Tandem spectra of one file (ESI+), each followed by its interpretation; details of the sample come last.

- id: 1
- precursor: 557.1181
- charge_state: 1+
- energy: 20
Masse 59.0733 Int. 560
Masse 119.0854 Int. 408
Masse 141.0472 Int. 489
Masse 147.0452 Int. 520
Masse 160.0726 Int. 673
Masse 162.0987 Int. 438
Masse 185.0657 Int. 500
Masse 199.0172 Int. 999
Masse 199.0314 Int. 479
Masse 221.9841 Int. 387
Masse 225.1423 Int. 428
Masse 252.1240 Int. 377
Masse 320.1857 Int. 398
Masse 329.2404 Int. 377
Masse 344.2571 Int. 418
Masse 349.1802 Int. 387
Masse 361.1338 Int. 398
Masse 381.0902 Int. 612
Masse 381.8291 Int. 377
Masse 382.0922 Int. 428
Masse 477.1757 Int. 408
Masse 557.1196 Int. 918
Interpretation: Neutral losses: C6H8O6 to 381.0902. Small ions: 119.0854 C9H11+. No confident formula. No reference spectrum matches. Observed at 584 s.

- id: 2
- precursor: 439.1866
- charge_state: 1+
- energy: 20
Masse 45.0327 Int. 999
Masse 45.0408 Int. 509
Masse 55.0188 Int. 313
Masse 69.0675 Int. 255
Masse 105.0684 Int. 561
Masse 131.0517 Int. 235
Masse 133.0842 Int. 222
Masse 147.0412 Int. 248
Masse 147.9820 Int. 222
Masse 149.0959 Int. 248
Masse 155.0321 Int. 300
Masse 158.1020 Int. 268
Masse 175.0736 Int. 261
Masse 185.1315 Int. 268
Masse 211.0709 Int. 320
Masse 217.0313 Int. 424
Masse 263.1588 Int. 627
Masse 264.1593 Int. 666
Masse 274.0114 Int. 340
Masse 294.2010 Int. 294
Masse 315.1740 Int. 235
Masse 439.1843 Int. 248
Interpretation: Neutral losses: C6H8O6 to 263.1588. Small ions: 55.0188 C3H3O+, 45.0327 C2H5O+. No confident formula. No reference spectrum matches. Observed at 583 s.

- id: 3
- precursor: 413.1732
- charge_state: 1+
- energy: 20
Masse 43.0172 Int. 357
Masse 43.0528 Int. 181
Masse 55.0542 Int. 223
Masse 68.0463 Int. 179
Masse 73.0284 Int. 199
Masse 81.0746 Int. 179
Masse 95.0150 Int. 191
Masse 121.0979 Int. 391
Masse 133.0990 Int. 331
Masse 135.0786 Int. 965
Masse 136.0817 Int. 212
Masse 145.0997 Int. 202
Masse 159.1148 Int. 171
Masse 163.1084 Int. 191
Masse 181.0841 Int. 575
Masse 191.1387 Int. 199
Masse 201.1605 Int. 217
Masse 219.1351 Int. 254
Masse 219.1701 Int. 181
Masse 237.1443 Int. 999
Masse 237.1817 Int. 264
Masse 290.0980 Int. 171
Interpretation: Neutral losses: C6H8O6 to 237.1443. Small ions: 73.0284 C3H5O2+, 55.0542 C4H7+, 43.0528 C3H7+, 43.0172 C2H3O+. Formula candidates: C15H29N2O11+ (88% of fragment height). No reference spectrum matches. Observed at 583 s.

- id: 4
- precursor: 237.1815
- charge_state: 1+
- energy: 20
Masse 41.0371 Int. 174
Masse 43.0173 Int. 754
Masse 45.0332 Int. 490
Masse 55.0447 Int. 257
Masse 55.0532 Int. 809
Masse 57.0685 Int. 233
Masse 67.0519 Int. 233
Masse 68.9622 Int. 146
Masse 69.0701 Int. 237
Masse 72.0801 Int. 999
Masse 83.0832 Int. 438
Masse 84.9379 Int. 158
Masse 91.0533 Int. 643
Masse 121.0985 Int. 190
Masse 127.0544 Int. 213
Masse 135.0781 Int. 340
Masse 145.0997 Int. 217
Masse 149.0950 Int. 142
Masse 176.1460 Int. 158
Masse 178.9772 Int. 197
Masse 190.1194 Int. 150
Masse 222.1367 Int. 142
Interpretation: The ion is C15H25O2+. This scan alone may not settle the call. (p = 0.97) The spectrum may be mixed. Observed at 584 s.
Fragment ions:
- m/z 41.0371 C3H5+ (loss of C12H20O2)
- m/z 43.0173 C2H3O+ (loss of C13H22O)
- m/z 45.0332 C2H5O+ (loss of C13H20O)
- m/z 55.0532 C4H7+ (loss of C11H18O2)
- m/z 57.0685 C4H9+ (loss of C11H16O2)
- m/z 69.0701 C5H9+ (loss of C10H16O2)
- m/z 83.0832 C6H11+ (loss of C9H14O2)
- m/z 91.0533 C7H7+ (loss of C8H18O2)
- m/z 135.0781 C9H11O+ (loss of C6H14O)
- m/z 149.0950 C10H13O+ (loss of C5H12O)

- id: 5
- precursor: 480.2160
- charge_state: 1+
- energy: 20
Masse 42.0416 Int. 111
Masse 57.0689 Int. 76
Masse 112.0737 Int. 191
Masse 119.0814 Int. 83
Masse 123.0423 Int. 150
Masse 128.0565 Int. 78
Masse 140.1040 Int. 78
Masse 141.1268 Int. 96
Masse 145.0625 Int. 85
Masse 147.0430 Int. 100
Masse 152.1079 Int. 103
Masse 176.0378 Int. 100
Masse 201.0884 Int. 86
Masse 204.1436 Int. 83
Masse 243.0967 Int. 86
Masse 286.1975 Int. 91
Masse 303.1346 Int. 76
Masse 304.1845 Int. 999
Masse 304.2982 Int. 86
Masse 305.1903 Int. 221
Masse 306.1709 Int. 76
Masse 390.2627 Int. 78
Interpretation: Ion formula probably C24H34NO9+. This scan alone may not settle the call. (p = 0.78). Observed at 584 s.
Fragment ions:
- m/z 57.0689 C4H9+
- m/z 112.0737 C6H10NO+
- m/z 123.0423 C7H7O2+
- m/z 141.1268 C9H17O+
- m/z 145.0625 C10H9O+
- m/z 147.0430 C9H7O2+
- m/z 152.1079 C9H14NO+
- m/z 201.0884 C13H13O2+
- m/z 286.1975 C15H28NO4+ (loss of C9H6O5)
- m/z 303.1346 C21H19O2+ (loss of C3H15NO7)
- m/z 306.1709 C17H24NO4+ (loss of C7H10O5)

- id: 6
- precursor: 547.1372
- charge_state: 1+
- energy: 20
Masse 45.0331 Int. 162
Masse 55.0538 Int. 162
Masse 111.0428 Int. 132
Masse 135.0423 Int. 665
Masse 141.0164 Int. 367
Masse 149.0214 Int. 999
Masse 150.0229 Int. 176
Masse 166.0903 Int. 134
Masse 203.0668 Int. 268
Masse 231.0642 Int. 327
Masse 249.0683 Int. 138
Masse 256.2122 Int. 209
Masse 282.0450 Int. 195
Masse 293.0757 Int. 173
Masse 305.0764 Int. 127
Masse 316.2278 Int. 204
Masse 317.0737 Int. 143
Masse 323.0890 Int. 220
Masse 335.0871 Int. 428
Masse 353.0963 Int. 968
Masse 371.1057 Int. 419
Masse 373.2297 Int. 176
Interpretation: Ion formula probably C26H27O13+. This scan alone may not settle the call. (p = 0.87). Observed at 584 s.
Fragment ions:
- m/z 45.0331 C2H5O+
- m/z 55.0538 C4H7+
- m/z 111.0428 C6H7O2+
- m/z 135.0423 C8H7O2+
- m/z 141.0164 C6H5O4+
- m/z 149.0214 C8H5O3+
- m/z 203.0668 C12H11O3+
- m/z 231.0642 C13H11O4+
- m/z 305.0764 C19H13O4+
- m/z 323.0890 C19H15O5+
- m/z 335.0871 C20H15O5+
- m/z 353.0963 C20H17O6+ (loss of C6H10O7)

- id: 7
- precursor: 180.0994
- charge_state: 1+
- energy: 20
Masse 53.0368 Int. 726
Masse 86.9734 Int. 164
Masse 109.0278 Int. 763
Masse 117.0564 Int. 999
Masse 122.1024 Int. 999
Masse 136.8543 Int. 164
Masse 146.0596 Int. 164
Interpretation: [M+H]+ of C10H13NO2; best candidate, uncertain: propham, CC(C)OC(=O)Nc1ccccc1. This scan alone may not settle the call. (p = 0.52). Observed at 584 s.
Fragment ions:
- m/z 53.0368 C4H5+ (loss of C6H9NO2)
- m/z 109.0278 C6H5O2+ (loss of C4H9N)
- m/z 146.0596 C9H8NO+ (loss of CH6O)
Structure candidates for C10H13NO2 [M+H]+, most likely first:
- propham, CC(C)OC(=O)Nc1ccccc1: 52%
- not listed: 48%

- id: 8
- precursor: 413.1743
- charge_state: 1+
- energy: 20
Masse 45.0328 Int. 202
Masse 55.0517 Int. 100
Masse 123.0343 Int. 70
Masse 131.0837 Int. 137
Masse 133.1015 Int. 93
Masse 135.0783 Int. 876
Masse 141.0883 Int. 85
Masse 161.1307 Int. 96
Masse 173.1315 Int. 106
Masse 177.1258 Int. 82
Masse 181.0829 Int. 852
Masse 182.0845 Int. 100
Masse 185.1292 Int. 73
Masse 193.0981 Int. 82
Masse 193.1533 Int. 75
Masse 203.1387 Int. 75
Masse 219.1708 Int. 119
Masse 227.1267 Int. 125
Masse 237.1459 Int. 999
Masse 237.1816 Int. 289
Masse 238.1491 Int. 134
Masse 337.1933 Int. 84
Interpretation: Neutral losses: C6H8O6 to 237.1459. Small ions: 45.0328 C2H5O+. Formula candidates: C15H29N2O11+ (93% of fragment height). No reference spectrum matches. Observed at 584 s.

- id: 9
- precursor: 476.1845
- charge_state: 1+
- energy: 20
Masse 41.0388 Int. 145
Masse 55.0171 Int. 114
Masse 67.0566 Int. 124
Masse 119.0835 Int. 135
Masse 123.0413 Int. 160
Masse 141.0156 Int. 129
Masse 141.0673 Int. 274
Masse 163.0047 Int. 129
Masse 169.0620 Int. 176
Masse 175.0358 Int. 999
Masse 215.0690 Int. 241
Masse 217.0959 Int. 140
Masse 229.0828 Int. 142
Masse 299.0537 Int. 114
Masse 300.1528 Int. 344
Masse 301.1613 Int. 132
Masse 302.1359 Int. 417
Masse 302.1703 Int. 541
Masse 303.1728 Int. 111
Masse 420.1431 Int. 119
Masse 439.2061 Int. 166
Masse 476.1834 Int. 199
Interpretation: Neutral losses: C6H8O6 to 300.1528. Small ions: 55.0171 C3H3O+, 41.0388 C3H5+. No confident formula. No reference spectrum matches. Observed at 584 s.

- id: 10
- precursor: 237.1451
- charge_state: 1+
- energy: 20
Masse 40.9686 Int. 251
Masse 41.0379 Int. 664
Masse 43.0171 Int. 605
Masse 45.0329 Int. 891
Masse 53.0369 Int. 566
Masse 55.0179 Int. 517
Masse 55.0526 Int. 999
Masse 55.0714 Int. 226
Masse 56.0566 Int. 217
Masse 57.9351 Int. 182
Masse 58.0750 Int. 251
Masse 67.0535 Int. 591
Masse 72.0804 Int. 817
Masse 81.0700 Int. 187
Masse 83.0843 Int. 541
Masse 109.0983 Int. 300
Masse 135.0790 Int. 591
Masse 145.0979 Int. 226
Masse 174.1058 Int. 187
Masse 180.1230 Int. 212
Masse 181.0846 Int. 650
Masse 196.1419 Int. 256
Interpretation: Ion formula probably C14H21O3+. This spectrum alone may not be enough to confirm it. (p = 0.71) The spectrum may be mixed. Observed at 584 s.
Fragment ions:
- m/z 41.0379 C3H5+ (loss of C11H16O3)
- m/z 43.0171 C2H3O+ (loss of C12H18O2)
- m/z 45.0329 C2H5O+ (loss of C12H16O2)
- m/z 53.0369 C4H5+ (loss of C10H16O3)
- m/z 55.0179 C3H3O+ (loss of C11H18O2)
- m/z 55.0526 C4H7+ (loss of C10H14O3)
- m/z 67.0535 C5H7+ (loss of C9H14O3)
- m/z 81.0700 C6H9+ (loss of C8H12O3)
- m/z 83.0843 C6H11+ (loss of C8H10O3)
- m/z 135.0790 C9H11O+ (loss of C5H10O2)
- m/z 181.0846 C10H13O3+ (loss of C4H8)

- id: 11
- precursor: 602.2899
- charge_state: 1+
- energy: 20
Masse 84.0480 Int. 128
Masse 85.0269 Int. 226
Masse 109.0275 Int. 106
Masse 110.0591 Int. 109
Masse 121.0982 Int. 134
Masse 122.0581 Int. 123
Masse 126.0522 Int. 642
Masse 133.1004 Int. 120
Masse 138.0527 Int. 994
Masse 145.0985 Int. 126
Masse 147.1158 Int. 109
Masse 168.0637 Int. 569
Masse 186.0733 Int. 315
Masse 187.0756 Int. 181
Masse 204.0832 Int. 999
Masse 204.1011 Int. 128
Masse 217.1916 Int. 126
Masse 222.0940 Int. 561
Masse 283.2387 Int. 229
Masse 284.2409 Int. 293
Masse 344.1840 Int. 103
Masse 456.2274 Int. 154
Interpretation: No confident formula. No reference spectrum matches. Observed at 583 s.

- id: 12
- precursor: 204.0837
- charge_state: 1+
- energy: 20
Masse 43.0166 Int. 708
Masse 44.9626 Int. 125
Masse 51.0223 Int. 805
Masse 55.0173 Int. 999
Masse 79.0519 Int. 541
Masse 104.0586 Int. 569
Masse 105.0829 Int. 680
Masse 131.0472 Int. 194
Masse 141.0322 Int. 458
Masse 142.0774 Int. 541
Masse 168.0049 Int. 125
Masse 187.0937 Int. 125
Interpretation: Small ions: 55.0173 C3H3O+, 43.0166 C2H3O+. Formula candidates: C8H14NO5+ (44% of fragment height). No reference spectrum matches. Observed at 584 s.

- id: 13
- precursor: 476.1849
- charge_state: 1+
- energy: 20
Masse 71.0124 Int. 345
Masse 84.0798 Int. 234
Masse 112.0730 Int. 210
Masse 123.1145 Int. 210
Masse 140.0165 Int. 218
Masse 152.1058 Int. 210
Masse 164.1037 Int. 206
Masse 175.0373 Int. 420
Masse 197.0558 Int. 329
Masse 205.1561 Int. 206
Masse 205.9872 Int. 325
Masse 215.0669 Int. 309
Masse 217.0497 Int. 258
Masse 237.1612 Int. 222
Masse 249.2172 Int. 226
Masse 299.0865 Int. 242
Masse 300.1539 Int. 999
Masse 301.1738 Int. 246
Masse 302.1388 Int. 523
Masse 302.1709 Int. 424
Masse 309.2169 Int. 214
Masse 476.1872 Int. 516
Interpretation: Neutral losses: C6H8O6 to 300.1539. Small ions: 84.0798 C5H10N+, 71.0124 C3H3O2+. Often a marker: 84.0798 (lysine or pipecolate immonium); isomers are possible. Formula candidates: C22H31NNaO9+ (95% of fragment height). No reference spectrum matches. Observed at 583 s.

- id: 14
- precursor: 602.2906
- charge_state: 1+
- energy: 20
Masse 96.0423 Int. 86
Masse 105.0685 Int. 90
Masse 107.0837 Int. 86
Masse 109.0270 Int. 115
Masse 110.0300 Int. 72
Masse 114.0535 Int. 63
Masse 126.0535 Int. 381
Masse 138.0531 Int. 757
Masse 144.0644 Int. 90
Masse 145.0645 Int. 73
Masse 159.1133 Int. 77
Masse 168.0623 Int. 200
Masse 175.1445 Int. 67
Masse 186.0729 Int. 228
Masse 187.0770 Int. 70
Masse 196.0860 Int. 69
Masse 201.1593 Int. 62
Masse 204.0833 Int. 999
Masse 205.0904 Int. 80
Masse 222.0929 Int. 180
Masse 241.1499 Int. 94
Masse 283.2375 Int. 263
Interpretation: Ion formula probably C29H48NO10S+. (p = 0.61). Observed at 585 s.
Fragment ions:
- m/z 96.0423 C5H6NO+
- m/z 105.0685 C8H9+
- m/z 107.0837 C8H11+
- m/z 109.0270 C6H5O2+
- m/z 114.0535 C5H8NO2+
- m/z 126.0535 C6H8NO2+
- m/z 138.0531 C7H8NO2+
- m/z 144.0644 C6H10NO3+
- m/z 145.0645 C10H9O+
- m/z 222.0929 C12H16NOS+
- m/z 283.2375 C21H31+

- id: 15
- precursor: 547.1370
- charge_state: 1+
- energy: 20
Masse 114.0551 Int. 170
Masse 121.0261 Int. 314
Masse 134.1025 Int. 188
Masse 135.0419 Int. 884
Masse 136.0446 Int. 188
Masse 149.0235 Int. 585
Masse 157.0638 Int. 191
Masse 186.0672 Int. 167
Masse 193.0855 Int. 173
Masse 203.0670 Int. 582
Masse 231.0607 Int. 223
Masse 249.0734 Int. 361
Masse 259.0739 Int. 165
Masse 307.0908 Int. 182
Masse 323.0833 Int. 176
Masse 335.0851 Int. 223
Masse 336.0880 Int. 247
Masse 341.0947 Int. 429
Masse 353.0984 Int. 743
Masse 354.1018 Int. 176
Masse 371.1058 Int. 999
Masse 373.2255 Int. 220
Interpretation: Ion formula probably C26H27O13+. This scan alone may not settle the call. (p = 0.87). Observed at 584 s.
Fragment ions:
- m/z 121.0261 C7H5O2+
- m/z 135.0419 C8H7O2+
- m/z 149.0235 C8H5O3+
- m/z 157.0638 C11H9O+
- m/z 193.0855 C11H13O3+
- m/z 203.0670 C12H11O3+
- m/z 249.0734 C13H13O5+
- m/z 259.0739 C18H11O2+
- m/z 353.0984 C20H17O6+ (loss of C6H10O7)

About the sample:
Sample origin: Homo sapiens
Instrument: Bruker TIMS tof MS
Study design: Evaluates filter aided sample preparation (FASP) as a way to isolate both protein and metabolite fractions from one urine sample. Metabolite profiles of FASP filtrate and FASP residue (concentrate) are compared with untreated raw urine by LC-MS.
Material: urine
Extract: FASP filtrate
Sample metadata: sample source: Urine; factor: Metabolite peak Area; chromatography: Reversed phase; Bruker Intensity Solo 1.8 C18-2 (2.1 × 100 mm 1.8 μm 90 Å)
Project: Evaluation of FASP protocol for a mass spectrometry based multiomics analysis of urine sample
